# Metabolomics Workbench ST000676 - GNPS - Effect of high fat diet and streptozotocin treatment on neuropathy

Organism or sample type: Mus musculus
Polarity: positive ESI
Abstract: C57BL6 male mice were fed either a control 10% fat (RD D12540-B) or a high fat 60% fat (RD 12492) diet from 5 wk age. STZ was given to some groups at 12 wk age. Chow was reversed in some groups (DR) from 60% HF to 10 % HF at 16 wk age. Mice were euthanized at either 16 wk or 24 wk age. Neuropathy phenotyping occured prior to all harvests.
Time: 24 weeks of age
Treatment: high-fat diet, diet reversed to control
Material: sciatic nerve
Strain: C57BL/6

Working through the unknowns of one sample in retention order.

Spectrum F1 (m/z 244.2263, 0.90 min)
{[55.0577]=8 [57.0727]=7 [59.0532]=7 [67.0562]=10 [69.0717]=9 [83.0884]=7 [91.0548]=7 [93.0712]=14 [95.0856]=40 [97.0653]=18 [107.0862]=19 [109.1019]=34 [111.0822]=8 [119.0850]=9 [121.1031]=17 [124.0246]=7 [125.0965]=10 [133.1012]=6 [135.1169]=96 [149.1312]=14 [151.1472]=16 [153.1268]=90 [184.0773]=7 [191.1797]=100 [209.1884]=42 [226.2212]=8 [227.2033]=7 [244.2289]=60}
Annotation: Candidate ion formulas, none certain: C14H30NO2+ 0.33. Mass differences fit H2O + NH3 to 209.1884.

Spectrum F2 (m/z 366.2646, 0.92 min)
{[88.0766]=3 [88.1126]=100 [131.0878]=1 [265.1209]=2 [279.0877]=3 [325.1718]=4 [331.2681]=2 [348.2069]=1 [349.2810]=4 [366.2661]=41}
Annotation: Tentative composition C21H36NO4+. (p = 0.85).
Peak formulas, by exact mass: 88.1126: C5H14N+; 366.2661: precursor

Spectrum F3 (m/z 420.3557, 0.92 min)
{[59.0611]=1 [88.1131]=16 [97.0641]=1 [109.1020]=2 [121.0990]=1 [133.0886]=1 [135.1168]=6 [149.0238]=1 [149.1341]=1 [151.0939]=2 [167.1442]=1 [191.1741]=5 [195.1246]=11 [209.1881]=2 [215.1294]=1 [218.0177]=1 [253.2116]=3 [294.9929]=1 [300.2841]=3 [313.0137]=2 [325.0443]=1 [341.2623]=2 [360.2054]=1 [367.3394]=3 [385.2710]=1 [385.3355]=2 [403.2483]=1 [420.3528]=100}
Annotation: Small ions: 135.1168 C10H15+, 109.1020 C8H13+, 88.1131 C5H14N+, 59.0611 C2H7N2+.

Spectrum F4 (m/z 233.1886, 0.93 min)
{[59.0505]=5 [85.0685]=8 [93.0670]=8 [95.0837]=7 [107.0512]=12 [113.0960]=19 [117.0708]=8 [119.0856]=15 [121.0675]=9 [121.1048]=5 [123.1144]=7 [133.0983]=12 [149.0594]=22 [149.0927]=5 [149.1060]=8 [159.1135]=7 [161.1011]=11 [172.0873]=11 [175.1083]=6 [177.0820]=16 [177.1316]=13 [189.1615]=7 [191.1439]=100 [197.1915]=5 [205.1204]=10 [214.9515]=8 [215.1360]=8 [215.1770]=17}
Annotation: Candidate ion formulas, none certain: C16H25O+ 0.42. Small ions: 119.0856 C9H11+.

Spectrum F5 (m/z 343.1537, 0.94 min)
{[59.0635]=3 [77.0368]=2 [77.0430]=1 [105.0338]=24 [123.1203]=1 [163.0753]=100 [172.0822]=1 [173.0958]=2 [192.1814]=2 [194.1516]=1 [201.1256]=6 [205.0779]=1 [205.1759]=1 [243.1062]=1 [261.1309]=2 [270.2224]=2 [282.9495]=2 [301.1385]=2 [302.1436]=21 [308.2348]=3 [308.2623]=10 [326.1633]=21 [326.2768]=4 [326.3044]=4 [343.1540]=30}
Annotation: Likely Di(propylene glycol) dibenzoate, CC(COCC(C)OC(=O)c1ccccc1)OC(=O)c1ccccc1 or a close isomer (C20H22O5, [M+H]+). A better scan would help confirm this. (p = 0.71).
Peak formulas, by exact mass: 105.0338: C7H5O+; 163.0753: C10H11O2+; 343.1540: precursor
Structure candidates for C20H22O5 [M+H]+, most likely first: Di(propylene glycol) dibenzoate, CC(COCC(C)OC(=O)c1ccccc1)OC(=O)c1ccccc1: 42%; 2-(2-benzoyloxypropoxy)propyl benzoate, CC(COC(=O)c1ccccc1)OCC(C)OC(=O)c1ccccc1: 6%; 3-(3-benzoyloxypropoxy)propyl benzoate, O=C(OCCCOCCCOC(=O)c1ccccc1)c1ccccc1: 5%; none of these: 47%

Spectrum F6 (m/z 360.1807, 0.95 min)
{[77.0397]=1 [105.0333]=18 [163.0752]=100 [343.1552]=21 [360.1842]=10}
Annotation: [M+NH4]+ of C20H22O5; a weak lead is Di(propylene glycol) dibenzoate, CC(COCC(C)OC(=O)c1ccccc1)OC(=O)c1ccccc1 or something close to it. (p = 0.58).
Peak formulas, by exact mass: 105.0333: C7H5O+; 163.0752: C10H11O2+; 343.1552: C20H23O5+; 360.1842: precursor
Structure candidates for C20H22O5 [M+NH4]+, most likely first: Di(propylene glycol) dibenzoate, CC(COCC(C)OC(=O)c1ccccc1)OC(=O)c1ccccc1: 40%; 3-(3-benzoyloxypropoxy)propyl benzoate, O=C(OCCCOCCCOC(=O)c1ccccc1)c1ccccc1: 8%; 2-(2-benzoyloxypropoxy)propyl benzoate, CC(COC(=O)c1ccccc1)OCC(C)OC(=O)c1ccccc1: 4%; 2-(1-benzoyloxypropan-2-yloxy)propyl benzoate, CC(COC(=O)c1ccccc1)OC(C)COC(=O)c1ccccc1: 3%; none of these: 45%

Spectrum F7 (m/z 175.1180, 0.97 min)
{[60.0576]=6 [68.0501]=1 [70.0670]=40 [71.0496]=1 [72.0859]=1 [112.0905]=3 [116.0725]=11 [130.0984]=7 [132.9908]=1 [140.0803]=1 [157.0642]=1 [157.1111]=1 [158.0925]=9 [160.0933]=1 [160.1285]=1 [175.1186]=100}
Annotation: Ion formula C6H15N4O2+; adduct and structure open. A better scan would help confirm this.

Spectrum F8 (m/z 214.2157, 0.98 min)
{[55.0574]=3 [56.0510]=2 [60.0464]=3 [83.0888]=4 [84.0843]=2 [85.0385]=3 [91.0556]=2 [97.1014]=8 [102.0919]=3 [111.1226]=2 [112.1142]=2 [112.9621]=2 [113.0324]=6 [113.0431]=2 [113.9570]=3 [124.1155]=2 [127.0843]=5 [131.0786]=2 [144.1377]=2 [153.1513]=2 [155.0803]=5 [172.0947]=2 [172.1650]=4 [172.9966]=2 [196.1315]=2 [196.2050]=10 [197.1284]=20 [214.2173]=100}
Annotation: Tentative composition C13H28NO+.

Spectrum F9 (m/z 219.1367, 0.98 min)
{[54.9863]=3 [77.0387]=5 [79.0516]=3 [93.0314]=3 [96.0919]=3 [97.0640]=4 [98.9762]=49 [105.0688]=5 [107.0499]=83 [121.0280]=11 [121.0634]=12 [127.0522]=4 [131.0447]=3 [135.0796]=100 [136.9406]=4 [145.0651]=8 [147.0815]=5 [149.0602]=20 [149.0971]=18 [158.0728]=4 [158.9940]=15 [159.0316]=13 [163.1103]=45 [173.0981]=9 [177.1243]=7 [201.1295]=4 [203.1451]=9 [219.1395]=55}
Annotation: Tentative composition C14H19O2+. A better scan would help confirm this. (p = 0.90).
Peak formulas, by exact mass: 77.0387: C6H5+; 97.0640: C6H9O+; 105.0688: C8H9+; 107.0499: C7H7O+; 121.0280: C7H5O2+; 135.0796: C9H11O+; 145.0651: C10H9O+; 149.0602: C9H9O2+; 219.1395: precursor

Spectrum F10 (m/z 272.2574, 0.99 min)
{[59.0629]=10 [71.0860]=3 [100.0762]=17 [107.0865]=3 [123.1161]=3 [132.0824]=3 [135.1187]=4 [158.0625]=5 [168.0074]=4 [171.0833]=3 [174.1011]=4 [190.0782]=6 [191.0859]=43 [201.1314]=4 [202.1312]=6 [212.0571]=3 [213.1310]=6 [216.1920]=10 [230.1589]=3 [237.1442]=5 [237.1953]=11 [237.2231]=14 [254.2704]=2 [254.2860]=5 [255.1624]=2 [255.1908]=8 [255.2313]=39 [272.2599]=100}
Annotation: Ion formula C16H34NO2+; adduct and structure open.

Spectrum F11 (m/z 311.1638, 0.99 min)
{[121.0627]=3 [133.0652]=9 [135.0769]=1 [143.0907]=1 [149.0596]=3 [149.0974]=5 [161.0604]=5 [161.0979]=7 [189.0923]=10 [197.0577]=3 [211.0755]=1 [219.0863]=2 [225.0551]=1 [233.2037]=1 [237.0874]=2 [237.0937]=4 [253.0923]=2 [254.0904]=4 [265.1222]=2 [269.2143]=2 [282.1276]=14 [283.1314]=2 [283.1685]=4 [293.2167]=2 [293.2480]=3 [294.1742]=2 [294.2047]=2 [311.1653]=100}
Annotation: Tentative composition C20H23O3+. A better scan would help confirm this.

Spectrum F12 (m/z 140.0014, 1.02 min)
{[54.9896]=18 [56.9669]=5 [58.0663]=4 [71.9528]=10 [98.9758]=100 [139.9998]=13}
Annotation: Reads as inorganic or metal-containing ion. (p = 0.80)

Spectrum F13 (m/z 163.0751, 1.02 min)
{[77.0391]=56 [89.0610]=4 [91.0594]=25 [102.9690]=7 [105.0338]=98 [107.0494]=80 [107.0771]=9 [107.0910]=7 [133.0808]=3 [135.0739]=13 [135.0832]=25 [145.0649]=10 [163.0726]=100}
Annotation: Candidate ion formulas, none certain: C10H11O2+ 0.94. Under C10H11O2+: main product ions: 145.0649 C10H9O+, 107.0494 C7H7O+, 105.0338 C7H5O+, 77.0391 C6H5+. Mass differences fit H2O to 145.0649.

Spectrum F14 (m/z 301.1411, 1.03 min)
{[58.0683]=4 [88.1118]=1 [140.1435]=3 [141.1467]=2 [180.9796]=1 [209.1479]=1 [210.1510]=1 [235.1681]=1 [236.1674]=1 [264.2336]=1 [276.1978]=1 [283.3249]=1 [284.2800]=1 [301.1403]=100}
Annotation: Small ions: 140.1435 C9H18N+, 88.1118 C5H14N+.

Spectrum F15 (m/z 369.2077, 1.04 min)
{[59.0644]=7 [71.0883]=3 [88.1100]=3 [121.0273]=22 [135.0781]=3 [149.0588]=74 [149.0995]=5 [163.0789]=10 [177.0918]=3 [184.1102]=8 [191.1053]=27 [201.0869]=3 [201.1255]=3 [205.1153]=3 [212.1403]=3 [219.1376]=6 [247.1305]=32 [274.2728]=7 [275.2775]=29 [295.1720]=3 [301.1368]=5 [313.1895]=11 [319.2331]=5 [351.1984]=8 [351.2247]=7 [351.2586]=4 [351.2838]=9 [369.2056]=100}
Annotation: Tentative composition C23H29O4+. A better scan would help confirm this.
